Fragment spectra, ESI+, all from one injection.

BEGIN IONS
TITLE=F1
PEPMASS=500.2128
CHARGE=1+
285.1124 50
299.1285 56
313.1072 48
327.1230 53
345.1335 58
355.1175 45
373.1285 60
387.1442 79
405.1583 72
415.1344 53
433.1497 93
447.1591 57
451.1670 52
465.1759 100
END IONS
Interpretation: Likely formula C23H30O11 ([M+NH4]+, ion C23H34NO11+). RT 6.0 min.

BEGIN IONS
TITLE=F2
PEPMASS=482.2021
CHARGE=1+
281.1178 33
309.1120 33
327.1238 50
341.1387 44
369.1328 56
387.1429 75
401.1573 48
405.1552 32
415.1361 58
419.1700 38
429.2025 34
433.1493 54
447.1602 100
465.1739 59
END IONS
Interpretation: Composition C23H32NO10+; not identified further. RT 6.0 min.

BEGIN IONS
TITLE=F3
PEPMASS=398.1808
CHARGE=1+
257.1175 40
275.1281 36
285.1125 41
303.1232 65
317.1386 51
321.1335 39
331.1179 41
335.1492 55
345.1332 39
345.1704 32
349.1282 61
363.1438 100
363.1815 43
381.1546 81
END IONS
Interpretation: Likely formula C19H24O8 ([M+NH4]+, ion C19H28NO8+). Estimated probability 0.98. RT 6.0 min.
Peak formulas, by exact mass: m/z 257.1175 C16H17O3+; m/z 275.1281 C16H19O4+; m/z 285.1125 C17H17O4+; m/z 303.1232 C17H19O5+ (C2H9NO3 lost); m/z 317.1386 C18H21O5+ (CH7NO3 lost); m/z 321.1335 C17H21O6+ (C2H7NO2 lost); m/z 331.1179 C18H19O6+ (CH9NO2 lost); m/z 335.1492 C18H23O6+ (CH5NO2 lost); m/z 349.1282 C18H21O7+ (CH7NO lost); m/z 381.1546 C19H25O8+ (NH3 lost)

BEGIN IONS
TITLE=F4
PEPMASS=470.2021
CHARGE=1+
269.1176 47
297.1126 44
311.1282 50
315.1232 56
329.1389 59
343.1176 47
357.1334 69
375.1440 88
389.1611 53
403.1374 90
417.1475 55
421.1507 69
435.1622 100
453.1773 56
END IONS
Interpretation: Likely formula C22H28O10 ([M+NH4]+, ion C22H32NO10+). Estimated probability 0.98. RT 6.0 min.
Peak formulas, by exact mass: m/z 311.1282 C19H19O4+; m/z 329.1389 C19H21O5+; m/z 343.1176 C19H19O6+; m/z 357.1334 C20H21O6+; m/z 375.1440 C20H23O7+ (C2H9NO3 lost); m/z 389.1611 C21H25O7+ (CH7NO3 lost); m/z 421.1507 C21H25O9+ (CH7NO lost); m/z 453.1773 C22H29O10+ (NH3 lost)

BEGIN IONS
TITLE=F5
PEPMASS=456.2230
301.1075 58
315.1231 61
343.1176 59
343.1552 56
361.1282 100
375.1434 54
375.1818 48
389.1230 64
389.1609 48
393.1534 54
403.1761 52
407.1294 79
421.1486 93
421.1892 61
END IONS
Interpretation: Likely formula C22H30O9 ([M+NH4]+, ion C22H34NO9+). RT 6.0 min.

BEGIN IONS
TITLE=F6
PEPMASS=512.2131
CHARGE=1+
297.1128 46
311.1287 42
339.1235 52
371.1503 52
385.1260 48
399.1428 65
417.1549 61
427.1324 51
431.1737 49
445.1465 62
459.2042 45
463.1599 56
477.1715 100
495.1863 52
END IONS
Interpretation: Composition C24H34NO11+; not identified further. RT 6.1 min.

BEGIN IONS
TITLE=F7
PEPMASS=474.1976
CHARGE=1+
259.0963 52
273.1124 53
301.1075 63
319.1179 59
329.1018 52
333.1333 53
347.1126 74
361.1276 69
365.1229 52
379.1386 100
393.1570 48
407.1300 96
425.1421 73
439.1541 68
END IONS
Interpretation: Likely formula C21H28O11 ([M+NH4]+, ion C21H32NO11+). RT 6.1 min.

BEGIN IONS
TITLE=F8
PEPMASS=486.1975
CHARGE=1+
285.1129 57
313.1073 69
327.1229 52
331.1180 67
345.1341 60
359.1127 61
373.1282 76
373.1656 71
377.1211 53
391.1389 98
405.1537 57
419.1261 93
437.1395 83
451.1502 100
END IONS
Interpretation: Likely formula C22H28O11 ([M+NH4]+, ion C22H32NO11+). RT 6.1 min.

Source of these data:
Source given for the study: environmental samples
Instrument: Q Exactive
Preparation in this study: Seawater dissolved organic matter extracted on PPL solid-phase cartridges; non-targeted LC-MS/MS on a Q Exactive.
Extract: PPL solid-phase extraction
Setting: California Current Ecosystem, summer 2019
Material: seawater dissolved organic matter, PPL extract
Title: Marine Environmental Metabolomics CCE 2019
